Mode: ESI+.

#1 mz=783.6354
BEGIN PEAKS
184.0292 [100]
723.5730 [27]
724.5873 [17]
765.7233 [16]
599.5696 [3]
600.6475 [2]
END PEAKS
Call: Best ion formula, uncertain: C45H88N2O6P+. This scan alone may not settle the call. tR 1247 s.

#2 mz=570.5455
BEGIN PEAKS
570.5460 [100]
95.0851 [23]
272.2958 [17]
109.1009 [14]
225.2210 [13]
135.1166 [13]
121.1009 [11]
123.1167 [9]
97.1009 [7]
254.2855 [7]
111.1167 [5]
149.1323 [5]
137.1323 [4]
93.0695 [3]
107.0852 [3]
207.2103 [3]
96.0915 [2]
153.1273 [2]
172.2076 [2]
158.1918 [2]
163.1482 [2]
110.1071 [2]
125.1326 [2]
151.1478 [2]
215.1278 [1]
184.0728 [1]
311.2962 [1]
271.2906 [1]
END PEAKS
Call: Low-mass fragments fit 163.1482 C12H19+, 153.1273 C10H17O+, 151.1478 C11H19+, 149.1323 C11H17+, 137.1323 C10H17+, 135.1166 C10H15+, 125.1326 C9H17+, 123.1167 C9H15+, 121.1009 C9H13+, 111.1167 C8H15+, 109.1009 C8H13+, 107.0852 C8H11+, 97.1009 C7H13+, 95.0851 C7H11+, 93.0695 C7H9+. tR 1195 s.

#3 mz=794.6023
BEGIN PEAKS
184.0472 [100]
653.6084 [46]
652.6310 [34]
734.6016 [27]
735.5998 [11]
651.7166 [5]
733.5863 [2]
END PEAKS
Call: Best ion formula, uncertain: C46H85NO7P+. tR 1249 s.

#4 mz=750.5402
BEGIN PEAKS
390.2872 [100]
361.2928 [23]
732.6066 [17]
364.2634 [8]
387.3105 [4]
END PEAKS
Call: Best ion formula, uncertain: C43H77NO7P+. This scan alone may not settle the call. Estimated probability 0.74. tR 1230 s.
Peak assignments: 364.2634: C25H34NO+

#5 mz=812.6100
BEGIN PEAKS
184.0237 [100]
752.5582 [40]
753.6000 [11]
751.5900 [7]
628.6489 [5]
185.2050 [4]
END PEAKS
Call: Tentatively the lipid PC 36:0 (C44H88NO8P, [M+Na]+). This scan alone may not settle the call. Estimated probability 0.50. tR 1257 s.
Peak assignments: 184.0237: C7H6NO5+

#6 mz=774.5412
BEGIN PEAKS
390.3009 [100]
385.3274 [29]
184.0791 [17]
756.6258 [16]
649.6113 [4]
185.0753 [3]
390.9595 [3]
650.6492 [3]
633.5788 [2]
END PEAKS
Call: Best ion formula, uncertain: C45H77NO7P+. This scan alone may not settle the call. Estimated probability 0.75. tR 1195 s.
Peak assignments: 390.3009: C24H40NO3+

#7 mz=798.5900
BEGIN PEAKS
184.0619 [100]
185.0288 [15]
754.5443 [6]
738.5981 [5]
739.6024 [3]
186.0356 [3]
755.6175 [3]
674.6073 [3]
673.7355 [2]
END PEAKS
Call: Best ion formula, uncertain: C45H83NO8P+. What was isolated is the M+2 isotope of that ion. tR 1191 s.

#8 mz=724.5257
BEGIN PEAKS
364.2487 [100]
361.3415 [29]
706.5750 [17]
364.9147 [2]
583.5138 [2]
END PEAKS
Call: The ion is C41H75NO7P+. Likely class: Glycerophospholipids. This scan alone may not settle the call. Estimated probability 0.98. tR 1213 s.
Peak assignments: 364.2487: C21H34NO4+

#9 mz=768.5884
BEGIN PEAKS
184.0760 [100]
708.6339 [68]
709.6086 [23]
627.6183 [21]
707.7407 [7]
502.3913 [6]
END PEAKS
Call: Best ion formula, uncertain: C44H83NO7P+. tR 1218 s.

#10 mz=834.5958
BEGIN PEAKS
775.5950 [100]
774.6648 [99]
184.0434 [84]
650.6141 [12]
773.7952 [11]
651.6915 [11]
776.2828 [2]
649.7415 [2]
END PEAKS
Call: Best ion formula, uncertain: C48H85NO8P+. This scan alone may not settle the call. tR 1186 s.

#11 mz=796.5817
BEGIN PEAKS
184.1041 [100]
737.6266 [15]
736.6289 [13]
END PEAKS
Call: Best ion formula, uncertain: C45H83NO8P+. This scan alone may not settle the call. Much of the strong signal is not assigned to this ion. tR 1184 s.

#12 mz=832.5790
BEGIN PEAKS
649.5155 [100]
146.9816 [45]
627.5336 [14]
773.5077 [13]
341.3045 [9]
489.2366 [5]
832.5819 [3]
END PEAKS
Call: Tentatively the lipid PC 38:4 (C46H84NO8P, [M+Na]+). Estimated probability 0.50. tR 1242 s.
Peak assignments: 146.9816: C2H5NaO4P+; 341.3045: C21H41O3+; 489.2366: C25H39NaO6P+; 627.5336: C41H71O4+; 773.5077: C43H75NaO8P+ (C3H9N lost); 832.5819: precursor

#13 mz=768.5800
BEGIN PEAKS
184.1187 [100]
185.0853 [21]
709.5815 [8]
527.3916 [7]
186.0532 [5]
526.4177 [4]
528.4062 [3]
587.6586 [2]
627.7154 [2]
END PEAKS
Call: Best ion formula, uncertain: C44H81NO7P+. What was isolated is the M+2 isotope of that ion. tR 1190 s.

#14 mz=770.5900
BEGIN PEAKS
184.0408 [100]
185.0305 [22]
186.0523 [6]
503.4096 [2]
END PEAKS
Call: Best ion formula, uncertain: C47H80NO7+. This scan alone may not settle the call. tR 1209 s.

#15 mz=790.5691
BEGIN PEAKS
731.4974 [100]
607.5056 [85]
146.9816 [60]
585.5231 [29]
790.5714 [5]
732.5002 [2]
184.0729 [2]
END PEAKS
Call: Likely formula C44H82NO7P ([M+Na]+, ion C44H82NNaO7P+). Likely class: Glycerophospholipids. Estimated probability 0.75. tR 1201 s.
Peak assignments: 146.9816: C2H5NaO4P+; 585.5231: C39H69O3+; 731.4974: C41H73NaO7P+ (C3H9N lost); 790.5714: precursor

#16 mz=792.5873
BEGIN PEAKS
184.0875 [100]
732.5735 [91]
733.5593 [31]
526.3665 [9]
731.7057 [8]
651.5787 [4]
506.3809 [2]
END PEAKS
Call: Tentatively the lipid PC 38:4 (C46H84NO8P, [M+H-H2O]+). tR 1198 s.

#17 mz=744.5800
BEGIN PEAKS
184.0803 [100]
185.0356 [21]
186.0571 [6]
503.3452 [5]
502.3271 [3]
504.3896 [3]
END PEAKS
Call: Best ion formula, uncertain: C42H81NO7P+. What was isolated is the M+2 isotope of that ion. tR 1200 s.

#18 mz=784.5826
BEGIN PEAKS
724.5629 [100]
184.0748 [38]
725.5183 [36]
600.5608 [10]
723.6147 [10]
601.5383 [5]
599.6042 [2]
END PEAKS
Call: Likely formula C44H82NO8P ([M+H]+, ion C44H83NO8P+). Likely class: Glycerophospholipids. This scan alone may not settle the call. Estimated probability 0.85. tR 1220 s.
Peak assignments: 184.0748: C12H10NO+; 724.5629: C42H79NO6P+ (C2H4O2 lost)

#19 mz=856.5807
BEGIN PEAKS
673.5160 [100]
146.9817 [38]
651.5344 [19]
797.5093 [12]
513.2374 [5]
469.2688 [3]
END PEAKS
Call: Tentatively the lipid PC 40:6 (C48H84NO8P, [M+Na]+). Estimated probability 0.61. tR 1218 s.
Peak assignments: 146.9817: C2H5NaO4P+; 513.2374: C27H39NaO6P+; 651.5344: C43H71O4+; 797.5093: C45H75NaO8P+ (C3H9N lost)

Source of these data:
Mass spectrometer: LTQ Velos ETD
Study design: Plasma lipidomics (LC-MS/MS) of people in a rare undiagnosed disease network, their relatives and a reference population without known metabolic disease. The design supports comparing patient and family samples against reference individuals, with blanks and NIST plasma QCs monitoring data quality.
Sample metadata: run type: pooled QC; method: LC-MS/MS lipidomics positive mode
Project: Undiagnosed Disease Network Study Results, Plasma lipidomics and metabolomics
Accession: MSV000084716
